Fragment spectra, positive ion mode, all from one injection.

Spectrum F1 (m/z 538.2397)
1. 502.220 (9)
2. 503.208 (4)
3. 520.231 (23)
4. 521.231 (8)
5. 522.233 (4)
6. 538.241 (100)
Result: Losses from the precursor: H2O to 520.231, 2 H2O to 502.220. No confident formula. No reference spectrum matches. RT 294 s.

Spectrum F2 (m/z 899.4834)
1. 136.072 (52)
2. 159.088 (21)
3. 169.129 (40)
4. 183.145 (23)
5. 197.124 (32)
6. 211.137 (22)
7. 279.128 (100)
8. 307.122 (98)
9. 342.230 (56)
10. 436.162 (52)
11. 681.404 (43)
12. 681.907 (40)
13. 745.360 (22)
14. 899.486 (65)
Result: No confident formula. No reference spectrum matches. RT 267 s.

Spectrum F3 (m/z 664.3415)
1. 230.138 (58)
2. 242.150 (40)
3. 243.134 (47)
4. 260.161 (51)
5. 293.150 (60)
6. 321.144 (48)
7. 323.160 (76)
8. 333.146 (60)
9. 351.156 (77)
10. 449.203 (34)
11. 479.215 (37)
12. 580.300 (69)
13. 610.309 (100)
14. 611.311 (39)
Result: Losses from the precursor: 3 H2O to 610.309. No confident formula. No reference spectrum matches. RT 168 s.

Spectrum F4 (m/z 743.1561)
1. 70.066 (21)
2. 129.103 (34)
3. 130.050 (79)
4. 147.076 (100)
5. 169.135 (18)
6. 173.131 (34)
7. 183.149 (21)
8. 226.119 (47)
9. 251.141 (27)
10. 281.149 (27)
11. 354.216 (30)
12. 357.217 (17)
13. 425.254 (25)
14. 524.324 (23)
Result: Small ions: 130.050 C5H8NO3+, 129.103 C6H13N2O+. No confident formula. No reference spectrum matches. RT 205 s.

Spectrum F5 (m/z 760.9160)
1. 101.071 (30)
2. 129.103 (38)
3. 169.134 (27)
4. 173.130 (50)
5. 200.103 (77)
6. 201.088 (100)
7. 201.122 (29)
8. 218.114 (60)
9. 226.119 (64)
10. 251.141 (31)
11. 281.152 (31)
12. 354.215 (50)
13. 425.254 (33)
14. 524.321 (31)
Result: Small ions: 129.103 C6H13N2O+, 101.071 C4H9N2O+. No confident formula. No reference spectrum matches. RT 206 s.

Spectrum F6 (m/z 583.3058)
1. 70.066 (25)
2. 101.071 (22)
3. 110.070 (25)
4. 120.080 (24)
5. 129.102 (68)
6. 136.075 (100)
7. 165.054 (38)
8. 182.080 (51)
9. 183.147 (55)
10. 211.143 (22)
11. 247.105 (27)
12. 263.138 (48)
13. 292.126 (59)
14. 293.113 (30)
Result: Small ions: 120.080 C8H10N+, 101.071 C4H9N2O+, 70.066 C4H8N+. Often a marker: 120.080 (phenylalanine immonium), 70.066 (proline immonium); isomers are possible. No confident formula. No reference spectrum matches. RT 221 s.

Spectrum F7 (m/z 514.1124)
1. 162.022 (6) (C5H8NO3S+)
2. 179.048 (20)
3. 207.028 (100) (C10H7O5+)
4. 208.029 (9)
5. 233.055 (5) (C11H9N2O4+)
6. 439.083 (17) (C18H19N2O9S+)
Result: Ion formula probably C20H24N3O11S+. Class: Carboxylic acids and derivatives. (p = 0.66). RT 89 s.

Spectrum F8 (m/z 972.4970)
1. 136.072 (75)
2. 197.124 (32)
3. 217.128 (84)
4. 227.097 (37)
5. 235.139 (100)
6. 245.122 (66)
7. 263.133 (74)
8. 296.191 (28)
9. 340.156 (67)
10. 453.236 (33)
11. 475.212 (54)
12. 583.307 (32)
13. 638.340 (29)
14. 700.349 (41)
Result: No confident formula. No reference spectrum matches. RT 285 s.

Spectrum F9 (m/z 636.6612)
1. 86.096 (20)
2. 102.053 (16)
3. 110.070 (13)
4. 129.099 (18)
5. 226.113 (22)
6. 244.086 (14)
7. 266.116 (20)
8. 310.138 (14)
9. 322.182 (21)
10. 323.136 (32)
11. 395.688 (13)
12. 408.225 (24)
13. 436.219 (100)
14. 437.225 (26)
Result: Small ions: 86.096 C5H12N+. Often a marker: 86.096 (leucine or isoleucine immonium); isomers are possible. No confident formula. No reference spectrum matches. RT 242 s.

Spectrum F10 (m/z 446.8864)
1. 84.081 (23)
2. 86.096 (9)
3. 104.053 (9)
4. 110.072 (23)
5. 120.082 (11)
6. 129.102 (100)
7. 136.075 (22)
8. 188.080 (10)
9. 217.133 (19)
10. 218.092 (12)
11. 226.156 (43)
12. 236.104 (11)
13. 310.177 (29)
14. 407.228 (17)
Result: Small ions: 120.082 C8H10N+, 86.096 C5H12N+, 84.081 C5H10N+. Often a marker: 84.081 (lysine or pipecolate immonium); isomers are possible. No confident formula. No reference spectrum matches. RT 180 s.

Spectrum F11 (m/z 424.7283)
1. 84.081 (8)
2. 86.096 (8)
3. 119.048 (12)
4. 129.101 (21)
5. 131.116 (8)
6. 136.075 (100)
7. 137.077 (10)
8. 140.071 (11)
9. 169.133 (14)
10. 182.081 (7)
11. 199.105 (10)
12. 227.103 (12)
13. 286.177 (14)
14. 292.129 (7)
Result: Small ions: 140.071 C7H10NO2+, 86.096 C5H12N+, 84.081 C5H10N+. No confident formula. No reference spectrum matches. RT 155 s.

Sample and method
Organism: Mus musculus
Mass spectrometer: impact
This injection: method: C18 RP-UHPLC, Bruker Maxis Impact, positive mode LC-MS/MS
Keywords: GNPS, Metabolomics, mus musculus
